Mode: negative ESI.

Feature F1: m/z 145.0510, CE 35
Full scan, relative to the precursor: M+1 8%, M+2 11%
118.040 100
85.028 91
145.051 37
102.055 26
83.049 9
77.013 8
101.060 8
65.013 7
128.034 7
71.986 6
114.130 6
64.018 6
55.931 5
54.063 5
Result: Tentative composition C6H9O4-. This scan alone may not settle the call. Retention 11.6 min.

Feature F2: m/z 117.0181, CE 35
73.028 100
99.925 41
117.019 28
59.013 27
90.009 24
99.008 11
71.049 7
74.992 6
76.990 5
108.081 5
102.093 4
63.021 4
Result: Ion C4H5O4-, likely [M-H]- of C4H6O4; structure open. (p = 0.89) The spectrum may be mixed. Retention 11.7 min.
Peak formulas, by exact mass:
- 59.013 C2H3O2- (loss of C2H2O2)
- 73.028 C3H5O2- (loss of CO2)
- 99.008 C4H3O3- (loss of H2O)
- 117.019 precursor
Ranked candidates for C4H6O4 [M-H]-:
- 0.12 Succinic acid, O=C(O)CCC(=O)O
- 0.06 2-(2-hydroxyoxiran-2-yl)acetic acid, O=C(O)CC1(O)CO1
- 0.06 Erythronolactone, O=C1OCC(O)C1O
- 0.04 3-Methoxy-3-oxopropanoic acid, COC(=O)CC(=O)O
- 0.72 something else

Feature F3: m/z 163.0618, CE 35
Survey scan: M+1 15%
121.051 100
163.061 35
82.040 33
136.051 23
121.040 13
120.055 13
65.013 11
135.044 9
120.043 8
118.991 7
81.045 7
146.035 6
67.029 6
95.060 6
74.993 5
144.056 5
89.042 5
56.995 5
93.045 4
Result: Mass differences fit HCN to 136.051, C2H2O to 121.051, HNCO to 120.055. Low-mass fragments fit 121.051 C5H5N4-, 120.055 C6H6N3-, 95.060 C5H7N2-, 82.040 C3H4N3-, 81.045 C4H5N2-, 67.029 C3H3N2-. No confident formula. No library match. Retention 11.8 min.

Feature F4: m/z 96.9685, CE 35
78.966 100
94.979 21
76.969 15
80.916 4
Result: Likely inorganic or metal-containing ion. (p = 0.80). Retention 11.9 min.

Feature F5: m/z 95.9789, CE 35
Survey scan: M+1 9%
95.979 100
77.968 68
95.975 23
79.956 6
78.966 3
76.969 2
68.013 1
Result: Likely inorganic or metal-containing ion. (p = 0.80). Retention 11.9 min.

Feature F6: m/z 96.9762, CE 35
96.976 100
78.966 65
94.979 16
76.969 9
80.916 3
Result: Likely inorganic or metal-containing ion. (p = 0.80) The spectrum may be mixed. Retention 11.9 min.

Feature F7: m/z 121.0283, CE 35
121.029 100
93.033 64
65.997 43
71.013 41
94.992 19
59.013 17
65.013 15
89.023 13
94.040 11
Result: Ion C7H5O2-, likely [M-H]- of C7H6O2; structure open. The spectrum may be mixed. Retention 11.9 min.

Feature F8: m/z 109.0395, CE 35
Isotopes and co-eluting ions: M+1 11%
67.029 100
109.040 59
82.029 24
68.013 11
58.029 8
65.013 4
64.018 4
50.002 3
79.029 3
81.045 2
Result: Mass differences fit HCN to 82.029, C2H2O to 67.029. Low-mass fragments fit 82.029 C4H4NO-, 68.013 C3H2NO-, 67.029 C3H3N2-. No confident formula. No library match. Retention 12.0 min.

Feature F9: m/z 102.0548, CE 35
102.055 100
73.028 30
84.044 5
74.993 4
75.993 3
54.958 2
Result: Mass differences fit H2O to 84.044. Low-mass fragments fit 84.044 C4H6NO-, 73.028 C3H5O2-. No confident formula. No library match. Retention 12.0 min.

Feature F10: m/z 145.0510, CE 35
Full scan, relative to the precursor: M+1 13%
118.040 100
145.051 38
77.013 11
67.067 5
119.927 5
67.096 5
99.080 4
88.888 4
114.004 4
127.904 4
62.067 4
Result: Tentative composition C6H9O4-. This scan alone may not settle the call. Much of the strong signal is not assigned to this ion. Retention 12.0 min.

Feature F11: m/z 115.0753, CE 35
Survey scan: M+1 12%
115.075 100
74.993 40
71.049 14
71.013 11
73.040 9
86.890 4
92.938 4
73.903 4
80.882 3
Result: Low-mass fragments fit 73.040 C2H5N2O-, 71.049 C4H7O-, 71.013 C3H3O2-. No confident formula. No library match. Retention 12.1 min.

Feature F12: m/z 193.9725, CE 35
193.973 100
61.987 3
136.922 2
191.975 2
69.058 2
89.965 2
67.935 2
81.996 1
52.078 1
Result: Likely inorganic or metal-containing ion. (p = 0.65). Retention 12.1 min.

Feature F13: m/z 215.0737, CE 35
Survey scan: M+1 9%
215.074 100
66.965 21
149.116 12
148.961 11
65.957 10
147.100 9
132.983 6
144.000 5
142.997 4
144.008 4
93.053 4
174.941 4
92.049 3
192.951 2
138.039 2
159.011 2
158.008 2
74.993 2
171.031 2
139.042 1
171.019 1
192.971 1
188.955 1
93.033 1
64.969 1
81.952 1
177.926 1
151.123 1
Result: No confident formula. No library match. Retention 12.2 min.

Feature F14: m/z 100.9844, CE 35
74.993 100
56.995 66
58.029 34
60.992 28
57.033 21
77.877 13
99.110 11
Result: Mass differences fit CO2 to 56.995. No confident formula. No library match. The spectrum may be mixed. Retention 12.2 min.

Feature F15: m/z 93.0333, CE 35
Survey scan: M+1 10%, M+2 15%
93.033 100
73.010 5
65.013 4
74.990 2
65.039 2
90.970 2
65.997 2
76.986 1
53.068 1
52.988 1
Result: Mass differences fit CO to 65.039. Low-mass fragments fit 65.039 C5H5-. No confident formula. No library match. Retention 12.2 min.

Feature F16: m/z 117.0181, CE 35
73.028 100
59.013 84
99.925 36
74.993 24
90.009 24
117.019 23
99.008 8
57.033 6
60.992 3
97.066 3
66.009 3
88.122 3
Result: Tentative composition C4H5O4-. (p = 0.90) The spectrum may be mixed. Retention 12.3 min.
Peak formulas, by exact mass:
- 59.013 C2H3O2- (loss of C2H2O2)
- 73.028 C3H5O2- (loss of CO2)
- 99.008 C4H3O3- (loss of H2O)
- 117.019 precursor

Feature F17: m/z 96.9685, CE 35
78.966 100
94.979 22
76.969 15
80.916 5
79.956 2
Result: Likely inorganic or metal-containing ion. (p = 0.80). Retention 12.3 min.

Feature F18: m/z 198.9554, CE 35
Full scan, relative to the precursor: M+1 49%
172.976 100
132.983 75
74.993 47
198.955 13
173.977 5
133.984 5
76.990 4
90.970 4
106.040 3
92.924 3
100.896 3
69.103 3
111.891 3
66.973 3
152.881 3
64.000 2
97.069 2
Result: Likely inorganic or metal-containing ion. (p = 0.80). Retention 12.3 min.

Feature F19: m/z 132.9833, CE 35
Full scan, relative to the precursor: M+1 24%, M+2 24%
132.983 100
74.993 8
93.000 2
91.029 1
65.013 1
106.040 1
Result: No confident formula. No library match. Retention 12.4 min.

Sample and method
MS platform: Q Exactive
Preparation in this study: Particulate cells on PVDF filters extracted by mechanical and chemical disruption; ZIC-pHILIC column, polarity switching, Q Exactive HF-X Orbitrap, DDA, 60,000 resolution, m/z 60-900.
Material: standard mix of compounds in water
Run type: standard
Method: HILIC negative mode DDA
This injection: sample source: Standards; chromatography: HILIC; SeQuant ZIC- pHILIC (150 x 2.1mm,5um)
Study: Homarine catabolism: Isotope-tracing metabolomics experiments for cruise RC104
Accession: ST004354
